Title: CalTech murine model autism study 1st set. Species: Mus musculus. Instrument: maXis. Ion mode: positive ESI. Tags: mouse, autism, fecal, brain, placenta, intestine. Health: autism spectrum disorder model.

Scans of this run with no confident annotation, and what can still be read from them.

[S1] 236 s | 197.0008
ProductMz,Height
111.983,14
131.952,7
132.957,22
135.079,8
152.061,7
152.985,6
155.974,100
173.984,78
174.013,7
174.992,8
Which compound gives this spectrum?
Reads as inorganic or metal-containing ion.

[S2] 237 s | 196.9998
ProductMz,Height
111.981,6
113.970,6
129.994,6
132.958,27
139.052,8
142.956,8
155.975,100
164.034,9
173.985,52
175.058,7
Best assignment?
Reads as inorganic or metal-containing ion.

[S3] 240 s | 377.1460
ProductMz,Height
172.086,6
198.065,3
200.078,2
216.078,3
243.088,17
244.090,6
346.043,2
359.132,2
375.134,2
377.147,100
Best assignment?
Tentatively Riboflavin, Cc1cc2nc3c(=O)[nH]c(=O)nc-3n(CC(O)C(O)C(O)CO)c2cc1C (C17H20N4O6, [M+H]+).
Chance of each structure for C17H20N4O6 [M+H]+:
Riboflavin, Cc1cc2nc3c(=O)[nH]c(=O)nc-3n(CC(O)C(O)C(O)CO)c2cc1C, p=0.58
Cc1ccc2c(nc3c(=O)[nH]c(=O)nc-3n2CC(O)C(O)C(O)CO)c1C, p=0.10
Cc1ccc2nc3c(=O)[nH]c(=O)nc-3n(CC(O)C(O)C(O)CO)c2c1C, p=0.04
not listed, p=0.28
Fragment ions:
m/z 377.147 C17H21N4O6+ (precursor)
m/z 359.132 C17H19N4O5+ (H2O lost)
m/z 243.088 C12H11N4O2+
m/z 216.078 C13H12O3+•
m/z 200.078 C8H12N2O4+•
m/z 198.065 C11H8N3O+
m/z 172.086 C10H10N3+

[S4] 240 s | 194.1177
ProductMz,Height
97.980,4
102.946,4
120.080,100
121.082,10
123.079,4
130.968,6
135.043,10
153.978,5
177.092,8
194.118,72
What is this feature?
C11H16NO2+; most likely C11H15NO2 as [M+H]+. No structure assigned. A better scan would help confirm this.
Fragment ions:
m/z 194.118 C11H16NO2+ (precursor)
m/z 135.043 C8H7O2+ (C3H9N lost)
m/z 123.079 C8H11O+ (C3H5NO lost)
m/z 120.080 C8H10N+ (C3H6O2 lost)

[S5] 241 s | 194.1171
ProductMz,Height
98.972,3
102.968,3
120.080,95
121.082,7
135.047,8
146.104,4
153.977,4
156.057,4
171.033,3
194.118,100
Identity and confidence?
C11H16NO2+; most likely C11H15NO2 as [M+H]+. No structure assigned. A better scan would help confirm this.
Fragment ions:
m/z 194.118 C11H16NO2+ (precursor)
m/z 120.080 C8H10N+ (C3H6O2 lost)

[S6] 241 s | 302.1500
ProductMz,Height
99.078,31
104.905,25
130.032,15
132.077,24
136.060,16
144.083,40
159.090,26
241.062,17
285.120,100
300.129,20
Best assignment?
Composition C16H20N3O3+; not identified further. A better scan would help confirm this.

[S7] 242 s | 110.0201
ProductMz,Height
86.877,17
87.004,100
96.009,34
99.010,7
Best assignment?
Likely magnesium adduct ion: MgC2H4N3O+. A better scan would help confirm this.

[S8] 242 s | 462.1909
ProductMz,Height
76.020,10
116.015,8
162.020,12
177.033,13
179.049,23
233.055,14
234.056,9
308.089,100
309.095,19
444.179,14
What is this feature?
C19H32N3O8S+; most likely C19H31N3O8S as [M+H]+. No structure assigned.
Fragment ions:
m/z 444.179 C19H30N3O7S+ (H2O lost)
m/z 308.089 C10H18N3O6S+
m/z 234.056 C12H12NO2S+
m/z 233.055 C11H9N2O4+
m/z 116.015 C4H6NOS+

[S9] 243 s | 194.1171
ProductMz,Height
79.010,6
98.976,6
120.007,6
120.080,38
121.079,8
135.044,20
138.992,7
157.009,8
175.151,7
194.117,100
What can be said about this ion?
C11H16NO2+; most likely C11H15NO2 as [M+H]+. No structure assigned.

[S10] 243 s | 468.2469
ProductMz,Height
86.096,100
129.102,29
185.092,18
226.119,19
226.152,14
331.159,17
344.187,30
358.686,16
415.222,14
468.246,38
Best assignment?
Fragments with one fitting formula: 86.096 C5H12N+.

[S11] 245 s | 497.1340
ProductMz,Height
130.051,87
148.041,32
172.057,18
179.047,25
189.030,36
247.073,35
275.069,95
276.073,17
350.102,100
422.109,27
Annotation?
C20H25N4O9S+; most likely C20H24N4O9S as [M+H]+. No structure assigned.
Fragment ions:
m/z 422.109 C14H22N4O9S+•
m/z 350.102 C12H20N3O7S+
m/z 172.057 C5H8N4O3+•
m/z 130.051 C8H6N2+•

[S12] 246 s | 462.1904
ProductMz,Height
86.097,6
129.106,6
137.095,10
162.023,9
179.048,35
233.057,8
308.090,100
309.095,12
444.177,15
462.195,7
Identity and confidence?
C19H32N3O8S+; most likely C19H31N3O8S as [M+H]+. No structure assigned.
Fragment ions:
m/z 444.177 C19H30N3O7S+ (H2O lost)
m/z 308.090 C10H18N3O6S+
m/z 233.057 C8H13N2O4S+
m/z 137.095 C9H13O+
m/z 86.097 C5H12N+

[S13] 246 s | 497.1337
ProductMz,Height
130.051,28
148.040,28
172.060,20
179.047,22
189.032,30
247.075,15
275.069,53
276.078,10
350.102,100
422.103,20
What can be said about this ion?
C20H25N4O9S+; most likely C20H24N4O9S as [M+H]+. No structure assigned.
Fragment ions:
m/z 350.102 C12H20N3O7S+
m/z 276.078 C13H14N3O2S+
m/z 172.060 C7H10NO4+
m/z 148.040 C8H6NO2+
m/z 130.051 C8H6N2+•

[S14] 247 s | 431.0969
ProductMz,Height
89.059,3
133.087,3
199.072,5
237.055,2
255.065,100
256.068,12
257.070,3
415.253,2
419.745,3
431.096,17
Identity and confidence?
Tentative composition C21H19O10+. A better scan would help confirm this.
Fragment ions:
m/z 431.096 C21H19O10+ (precursor)
m/z 255.065 C15H11O4+

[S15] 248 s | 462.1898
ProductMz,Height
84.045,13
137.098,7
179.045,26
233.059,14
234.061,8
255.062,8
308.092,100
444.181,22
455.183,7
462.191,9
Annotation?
C19H32N3O8S+; most likely C19H31N3O8S as [M+H]+. No structure assigned. Likely class: Carboxylic acids and derivatives.
Fragment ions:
m/z 462.191 C19H32N3O8S+ (precursor)
m/z 444.181 C19H30N3O7S+ (H2O lost)
m/z 234.061 C8H12NO7+
m/z 179.045 C8H7N2O3+
m/z 84.045 C4H6NO+

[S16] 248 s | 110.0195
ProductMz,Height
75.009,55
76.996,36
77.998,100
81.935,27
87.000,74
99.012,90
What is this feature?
Likely magnesium adduct ion: MgC2H7O2Na+. A better scan would help confirm this.

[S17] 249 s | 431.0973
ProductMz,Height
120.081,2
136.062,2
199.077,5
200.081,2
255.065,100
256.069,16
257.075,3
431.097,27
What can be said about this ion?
Tentative composition C21H19O10+. A better scan would help confirm this.
Fragment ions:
m/z 431.097 C21H19O10+ (precursor)
m/z 255.065 C15H11O4+

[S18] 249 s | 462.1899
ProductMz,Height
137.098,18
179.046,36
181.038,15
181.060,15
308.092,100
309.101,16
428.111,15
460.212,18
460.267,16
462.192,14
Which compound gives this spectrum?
Tentative composition C19H32N3O8S+. A better scan would help confirm this.
Fragment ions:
m/z 462.192 C19H32N3O8S+ (precursor)
m/z 309.101 C12H21O7S+
m/z 181.060 C8H9N2O3+
m/z 179.046 C8H7N2O3+

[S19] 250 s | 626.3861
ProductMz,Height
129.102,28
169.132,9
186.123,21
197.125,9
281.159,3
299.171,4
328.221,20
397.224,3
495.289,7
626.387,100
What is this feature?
Tentative composition C29H52N7O8+.
Fragment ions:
m/z 626.387 C29H52N7O8+ (precursor)
m/z 495.289 C23H39N6O6+
m/z 299.171 C13H23N4O4+
m/z 197.125 C5H17N4O4+
m/z 186.123 C8H16N3O2+
m/z 129.102 C6H13N2O+

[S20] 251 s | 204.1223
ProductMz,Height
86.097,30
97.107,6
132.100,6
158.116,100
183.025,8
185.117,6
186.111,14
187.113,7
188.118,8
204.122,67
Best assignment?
Composition C9H18NO4+; not identified further. A better scan would help confirm this.

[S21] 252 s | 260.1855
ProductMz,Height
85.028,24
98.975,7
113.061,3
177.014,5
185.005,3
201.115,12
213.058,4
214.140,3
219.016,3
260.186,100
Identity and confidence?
Composition C13H26NO4+; not identified further.

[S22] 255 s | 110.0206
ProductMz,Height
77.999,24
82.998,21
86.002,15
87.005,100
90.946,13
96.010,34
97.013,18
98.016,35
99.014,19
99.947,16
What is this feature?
Likely magnesium adduct ion: MgC2H4N3O+. A better scan would help confirm this.

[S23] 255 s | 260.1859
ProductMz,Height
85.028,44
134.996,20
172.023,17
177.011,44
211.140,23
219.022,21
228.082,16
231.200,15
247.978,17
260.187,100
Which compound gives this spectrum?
Fragments with one fitting formula: 85.028 C4H5O2+.

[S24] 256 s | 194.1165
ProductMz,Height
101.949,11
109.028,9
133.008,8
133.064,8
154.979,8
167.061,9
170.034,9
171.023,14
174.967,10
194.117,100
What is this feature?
Tentative composition C11H16NO2+. A better scan would help confirm this.

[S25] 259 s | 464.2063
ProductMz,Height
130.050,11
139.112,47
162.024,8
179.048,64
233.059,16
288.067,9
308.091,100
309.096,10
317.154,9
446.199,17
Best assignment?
[M+H]+ of C19H33N3O8S; probably 4-hydroxynonenal glutathione, CCCCCC(O)C(CC=O)SCC(NC(=O)CCC(N)C(=O)O)C(=O)NCC(=O)O or a near isomer.
Chance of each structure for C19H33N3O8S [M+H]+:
GSHNA, CCCCCC1OC(O)CC1SCC(NC(=O)CCC(N)C(=O)O)C(=O)NCC(=O)O, p=0.30
4-hydroxynonenal glutathione, CCCCCC(O)C(CC=O)SCC(NC(=O)CCC(N)C(=O)O)C(=O)NCC(=O)O, p=0.24
not listed, p=0.46
Fragment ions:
m/z 308.091 C10H18N3O6S+
m/z 139.112 C9H15O+
m/z 130.050 C5H8NO3+

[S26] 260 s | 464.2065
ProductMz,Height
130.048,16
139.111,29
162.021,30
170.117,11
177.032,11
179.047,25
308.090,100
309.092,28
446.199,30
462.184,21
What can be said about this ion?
Tentatively 4-hydroxynonenal glutathione, CCCCCC(O)C(CC=O)SCC(NC(=O)CCC(N)C(=O)O)C(=O)NCC(=O)O or a related isomer (C19H33N3O8S, [M+H]+).
Chance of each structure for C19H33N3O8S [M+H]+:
GSHNA, CCCCCC1OC(O)CC1SCC(NC(=O)CCC(N)C(=O)O)C(=O)NCC(=O)O, p=0.21
4-hydroxynonenal glutathione, CCCCCC(O)C(CC=O)SCC(NC(=O)CCC(N)C(=O)O)C(=O)NCC(=O)O, p=0.21
not listed, p=0.58
Fragment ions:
m/z 308.090 C10H18N3O6S+
m/z 170.117 C9H16NO2+
m/z 139.111 C9H15O+

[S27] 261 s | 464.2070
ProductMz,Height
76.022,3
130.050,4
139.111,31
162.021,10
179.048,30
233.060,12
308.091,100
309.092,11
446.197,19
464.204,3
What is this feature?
[M+H]+ of C19H33N3O8S; probably 4-hydroxynonenal glutathione, CCCCCC(O)C(CC=O)SCC(NC(=O)CCC(N)C(=O)O)C(=O)NCC(=O)O or a near isomer.
Chance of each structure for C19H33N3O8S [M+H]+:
GSHNA, CCCCCC1OC(O)CC1SCC(NC(=O)CCC(N)C(=O)O)C(=O)NCC(=O)O, p=0.30
4-hydroxynonenal glutathione, CCCCCC(O)C(CC=O)SCC(NC(=O)CCC(N)C(=O)O)C(=O)NCC(=O)O, p=0.24
not listed, p=0.46
Fragment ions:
m/z 464.204 C19H34N3O8S+ (precursor)
m/z 446.197 C19H32N3O7S+ (H2O lost)
m/z 308.091 C10H18N3O6S+
m/z 162.021 C5H8NO3S+
m/z 139.111 C9H15O+

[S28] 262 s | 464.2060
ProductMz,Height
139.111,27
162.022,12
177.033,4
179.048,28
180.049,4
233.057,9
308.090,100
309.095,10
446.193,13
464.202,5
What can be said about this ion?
[M+H]+ of C19H33N3O8S; probably 4-hydroxynonenal glutathione, CCCCCC(O)C(CC=O)SCC(NC(=O)CCC(N)C(=O)O)C(=O)NCC(=O)O or a near isomer.
Chance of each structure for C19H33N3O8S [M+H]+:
GSHNA, CCCCCC1OC(O)CC1SCC(NC(=O)CCC(N)C(=O)O)C(=O)NCC(=O)O, p=0.30
4-hydroxynonenal glutathione, CCCCCC(O)C(CC=O)SCC(NC(=O)CCC(N)C(=O)O)C(=O)NCC(=O)O, p=0.24
not listed, p=0.46
Fragment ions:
m/z 464.202 C19H34N3O8S+ (precursor)
m/z 446.193 C19H32N3O7S+ (H2O lost)
m/z 308.090 C10H18N3O6S+
m/z 233.057 C8H13N2O4S+
m/z 162.022 C5H8NO3S+
m/z 139.111 C9H15O+

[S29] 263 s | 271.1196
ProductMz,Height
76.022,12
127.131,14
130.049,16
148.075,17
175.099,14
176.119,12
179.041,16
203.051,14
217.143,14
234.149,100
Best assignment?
Unknown.

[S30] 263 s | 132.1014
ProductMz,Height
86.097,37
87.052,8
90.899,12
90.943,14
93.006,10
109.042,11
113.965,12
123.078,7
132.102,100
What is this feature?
C6H14NO2+; most likely C6H13NO2 as [M+H]+. No structure assigned.
